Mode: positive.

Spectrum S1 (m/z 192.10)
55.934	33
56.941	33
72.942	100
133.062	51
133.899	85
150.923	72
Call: Reads as inorganic or metal-containing ion. This scan alone may not settle the call. Eluted at 12.0 min.

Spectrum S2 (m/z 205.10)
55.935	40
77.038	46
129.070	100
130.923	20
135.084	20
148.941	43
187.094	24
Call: Unassigned. Eluted at 12.0 min.

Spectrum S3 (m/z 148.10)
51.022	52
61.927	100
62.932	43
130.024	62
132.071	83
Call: Reads as inorganic or metal-containing ion. This scan alone may not settle the call. Eluted at 12.1 min.

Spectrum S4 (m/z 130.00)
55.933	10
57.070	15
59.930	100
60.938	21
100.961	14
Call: Reads as inorganic or metal-containing ion. This scan alone may not settle the call. Eluted at 12.0 min.

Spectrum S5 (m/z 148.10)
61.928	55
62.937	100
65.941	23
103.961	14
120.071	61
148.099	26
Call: Reads as inorganic or metal-containing ion. This scan alone may not settle the call. Eluted at 12.0 min.

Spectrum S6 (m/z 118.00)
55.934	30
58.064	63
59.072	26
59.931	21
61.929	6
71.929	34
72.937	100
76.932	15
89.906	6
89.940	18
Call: Reads as inorganic or metal-containing ion. Eluted at 12.1 min.

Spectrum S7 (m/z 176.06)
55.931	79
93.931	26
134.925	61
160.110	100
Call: Reads as inorganic or metal-containing ion. This scan alone may not settle the call. Eluted at 12.0 min.

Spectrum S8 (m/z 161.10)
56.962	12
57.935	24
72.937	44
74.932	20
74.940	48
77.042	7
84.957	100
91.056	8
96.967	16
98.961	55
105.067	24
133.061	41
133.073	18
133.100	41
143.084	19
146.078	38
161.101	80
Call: Reads as inorganic or metal-containing ion. This scan alone may not settle the call. Eluted at 12.1 min.

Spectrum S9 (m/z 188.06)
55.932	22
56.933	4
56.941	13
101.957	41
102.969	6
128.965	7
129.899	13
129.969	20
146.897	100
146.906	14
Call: Reads as inorganic or metal-containing ion. This scan alone may not settle the call. Eluted at 12.0 min.

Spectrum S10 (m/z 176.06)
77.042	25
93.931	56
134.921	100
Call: Reads as inorganic or metal-containing ion. This scan alone may not settle the call. Eluted at 12.0 min.

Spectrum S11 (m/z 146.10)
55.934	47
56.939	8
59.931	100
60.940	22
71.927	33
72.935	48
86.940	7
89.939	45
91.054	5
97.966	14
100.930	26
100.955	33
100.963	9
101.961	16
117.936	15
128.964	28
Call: Reads as inorganic or metal-containing ion. Eluted at 12.1 min.

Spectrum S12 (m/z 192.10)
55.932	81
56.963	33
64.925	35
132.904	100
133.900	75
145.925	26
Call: Reads as inorganic or metal-containing ion. Eluted at 12.1 min.

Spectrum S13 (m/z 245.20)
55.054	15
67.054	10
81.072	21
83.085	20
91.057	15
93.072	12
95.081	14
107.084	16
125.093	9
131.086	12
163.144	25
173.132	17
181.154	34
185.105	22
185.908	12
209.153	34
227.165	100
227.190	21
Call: Reads as inorganic or metal-containing ion. This scan alone may not settle the call. Eluted at 12.0 min.

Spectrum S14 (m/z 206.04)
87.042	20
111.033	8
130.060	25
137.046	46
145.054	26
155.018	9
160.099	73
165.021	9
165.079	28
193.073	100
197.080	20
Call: Reads as inorganic or metal-containing ion. This scan alone may not settle the call. Eluted at 12.0 min.

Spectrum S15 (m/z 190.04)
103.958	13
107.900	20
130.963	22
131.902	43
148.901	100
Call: Reads as inorganic or metal-containing ion. This scan alone may not settle the call. Eluted at 12.0 min.

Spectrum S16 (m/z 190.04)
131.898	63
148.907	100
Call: Reads as inorganic or metal-containing ion. This scan alone may not settle the call. Eluted at 12.0 min.

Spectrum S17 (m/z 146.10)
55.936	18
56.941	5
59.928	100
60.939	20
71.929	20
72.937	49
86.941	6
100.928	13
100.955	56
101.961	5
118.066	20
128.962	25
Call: Reads as inorganic or metal-containing ion. Eluted at 12.0 min.

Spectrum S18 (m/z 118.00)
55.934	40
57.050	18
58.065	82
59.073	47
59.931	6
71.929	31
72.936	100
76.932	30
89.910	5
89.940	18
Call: Reads as inorganic or metal-containing ion. Eluted at 12.0 min.

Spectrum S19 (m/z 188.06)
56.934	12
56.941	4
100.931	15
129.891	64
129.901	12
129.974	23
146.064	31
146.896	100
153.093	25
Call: Reads as inorganic or metal-containing ion. Eluted at 12.0 min.

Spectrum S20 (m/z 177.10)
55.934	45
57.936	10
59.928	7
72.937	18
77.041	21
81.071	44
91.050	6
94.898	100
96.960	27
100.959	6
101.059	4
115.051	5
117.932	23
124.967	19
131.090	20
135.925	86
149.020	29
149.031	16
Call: Reads as inorganic or metal-containing ion. This scan alone may not settle the call. Eluted at 12.0 min.

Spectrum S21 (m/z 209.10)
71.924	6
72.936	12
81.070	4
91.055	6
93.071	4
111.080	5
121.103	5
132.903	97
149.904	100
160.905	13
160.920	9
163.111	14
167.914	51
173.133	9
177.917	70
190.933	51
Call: Reads as inorganic or metal-containing ion. Eluted at 12.0 min.

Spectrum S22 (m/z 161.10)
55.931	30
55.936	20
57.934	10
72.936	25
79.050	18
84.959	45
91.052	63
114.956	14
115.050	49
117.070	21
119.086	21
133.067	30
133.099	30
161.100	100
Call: Reads as inorganic or metal-containing ion. This scan alone may not settle the call. Eluted at 12.0 min.

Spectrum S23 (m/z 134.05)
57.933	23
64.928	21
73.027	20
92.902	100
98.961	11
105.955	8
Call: Reads as inorganic or metal-containing ion. Eluted at 12.0 min.

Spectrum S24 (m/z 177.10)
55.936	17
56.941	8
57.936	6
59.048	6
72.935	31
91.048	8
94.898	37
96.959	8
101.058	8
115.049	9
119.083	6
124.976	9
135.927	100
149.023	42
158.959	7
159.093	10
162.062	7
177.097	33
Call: Reads as inorganic or metal-containing ion. This scan alone may not settle the call. Eluted at 12.1 min.

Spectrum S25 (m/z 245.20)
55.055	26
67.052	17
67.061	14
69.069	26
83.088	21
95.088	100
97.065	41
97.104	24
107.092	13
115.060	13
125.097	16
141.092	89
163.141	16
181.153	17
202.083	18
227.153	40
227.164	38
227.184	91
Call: Reads as inorganic or metal-containing ion. This scan alone may not settle the call. Eluted at 12.0 min.

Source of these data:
Organism: Mus musculus
MS platform: ABI Sciex 5600 TripleTOF
Treatment: untreated control
Material: serum
Genotype: wild type
This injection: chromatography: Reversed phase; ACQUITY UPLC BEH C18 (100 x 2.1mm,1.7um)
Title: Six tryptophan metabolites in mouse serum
